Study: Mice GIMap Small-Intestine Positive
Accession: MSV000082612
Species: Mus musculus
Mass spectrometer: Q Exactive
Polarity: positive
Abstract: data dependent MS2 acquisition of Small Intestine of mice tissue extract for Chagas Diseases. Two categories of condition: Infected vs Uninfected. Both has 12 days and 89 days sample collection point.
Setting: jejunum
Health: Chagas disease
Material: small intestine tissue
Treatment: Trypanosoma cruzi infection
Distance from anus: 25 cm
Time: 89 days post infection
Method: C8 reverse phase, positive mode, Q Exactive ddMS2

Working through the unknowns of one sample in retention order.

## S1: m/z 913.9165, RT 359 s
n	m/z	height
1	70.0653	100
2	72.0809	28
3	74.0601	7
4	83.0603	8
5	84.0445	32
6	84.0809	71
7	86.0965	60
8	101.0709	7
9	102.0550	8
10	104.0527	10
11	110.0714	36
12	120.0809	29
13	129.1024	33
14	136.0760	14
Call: By mass alone: 129.1024 C6H13N2O+, 120.0809 C8H10N+, 110.0714 C5H8N3+, 86.0965 C5H12N+, 84.0809 C5H10N+, 84.0445 C4H6NO+, 72.0809 C4H10N+, 70.0653 C4H8N+.

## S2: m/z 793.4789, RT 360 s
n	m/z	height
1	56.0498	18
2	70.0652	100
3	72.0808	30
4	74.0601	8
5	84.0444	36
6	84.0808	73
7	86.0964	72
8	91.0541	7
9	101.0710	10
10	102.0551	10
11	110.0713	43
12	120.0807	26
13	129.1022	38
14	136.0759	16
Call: By mass alone: 129.1022 C6H13N2O+, 120.0807 C8H10N+, 110.0713 C5H8N3+, 86.0964 C5H12N+, 84.0808 C5H10N+, 84.0444 C4H6NO+, 72.0808 C4H10N+, 70.0652 C4H8N+.

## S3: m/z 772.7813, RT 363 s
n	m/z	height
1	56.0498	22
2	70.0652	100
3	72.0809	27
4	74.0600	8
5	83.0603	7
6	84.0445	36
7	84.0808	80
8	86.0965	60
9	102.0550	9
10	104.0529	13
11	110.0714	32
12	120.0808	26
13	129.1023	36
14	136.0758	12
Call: By mass alone: 129.1023 C6H13N2O+, 120.0808 C8H10N+, 110.0714 C5H8N3+, 86.0965 C5H12N+, 84.0808 C5H10N+, 84.0445 C4H6NO+, 72.0809 C4H10N+, 70.0652 C4H8N+.

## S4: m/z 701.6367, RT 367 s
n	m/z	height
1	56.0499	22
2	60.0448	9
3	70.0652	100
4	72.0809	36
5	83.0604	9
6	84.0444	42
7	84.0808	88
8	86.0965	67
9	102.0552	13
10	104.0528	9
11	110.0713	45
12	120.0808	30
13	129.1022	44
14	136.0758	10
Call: By mass alone: 129.1022 C6H13N2O+, 120.0808 C8H10N+, 110.0713 C5H8N3+, 86.0965 C5H12N+, 84.0808 C5H10N+, 84.0444 C4H6NO+, 72.0809 C4H10N+, 70.0652 C4H8N+.

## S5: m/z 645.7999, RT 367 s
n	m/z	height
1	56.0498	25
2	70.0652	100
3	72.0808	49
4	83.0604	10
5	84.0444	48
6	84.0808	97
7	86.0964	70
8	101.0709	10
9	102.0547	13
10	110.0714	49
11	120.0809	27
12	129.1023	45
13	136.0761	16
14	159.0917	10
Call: By mass alone: 129.1023 C6H13N2O+, 120.0809 C8H10N+, 110.0714 C5H8N3+, 86.0964 C5H12N+, 84.0808 C5H10N+, 84.0444 C4H6NO+, 72.0808 C4H10N+, 70.0652 C4H8N+.

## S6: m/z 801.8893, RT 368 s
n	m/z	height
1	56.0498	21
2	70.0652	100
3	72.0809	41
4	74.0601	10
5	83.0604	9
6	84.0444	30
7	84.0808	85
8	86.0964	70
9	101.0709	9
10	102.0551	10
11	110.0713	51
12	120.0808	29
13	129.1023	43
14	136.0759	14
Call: By mass alone: 129.1023 C6H13N2O+, 120.0808 C8H10N+, 110.0713 C5H8N3+, 86.0964 C5H12N+, 84.0808 C5H10N+, 84.0444 C4H6NO+, 72.0809 C4H10N+, 70.0652 C4H8N+.

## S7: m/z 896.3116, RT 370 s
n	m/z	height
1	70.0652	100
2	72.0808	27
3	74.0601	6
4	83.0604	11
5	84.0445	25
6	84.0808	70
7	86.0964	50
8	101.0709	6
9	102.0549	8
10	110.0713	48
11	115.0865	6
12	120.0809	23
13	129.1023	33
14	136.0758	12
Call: By mass alone: 129.1023 C6H13N2O+, 120.0809 C8H10N+, 110.0713 C5H8N3+, 86.0964 C5H12N+, 84.0808 C5H10N+, 84.0445 C4H6NO+, 72.0808 C4H10N+, 70.0652 C4H8N+.

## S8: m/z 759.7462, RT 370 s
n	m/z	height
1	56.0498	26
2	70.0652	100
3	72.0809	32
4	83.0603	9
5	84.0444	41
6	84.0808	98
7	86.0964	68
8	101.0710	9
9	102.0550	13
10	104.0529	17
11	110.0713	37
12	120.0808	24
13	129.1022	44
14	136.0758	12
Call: By mass alone: 129.1022 C6H13N2O+, 110.0713 C5H8N3+, 86.0964 C5H12N+, 84.0808 C5H10N+, 84.0444 C4H6NO+, 72.0809 C4H10N+, 70.0652 C4H8N+, 56.0498 C3H6N+.

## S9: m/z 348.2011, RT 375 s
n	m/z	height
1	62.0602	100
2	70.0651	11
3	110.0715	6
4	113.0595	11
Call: Formula candidates: C16H30NO7+ (73% of fragment height). By mass alone: 113.0595 C6H9O2+, 70.0651 C4H8N+, 62.0602 C2H8NO+.
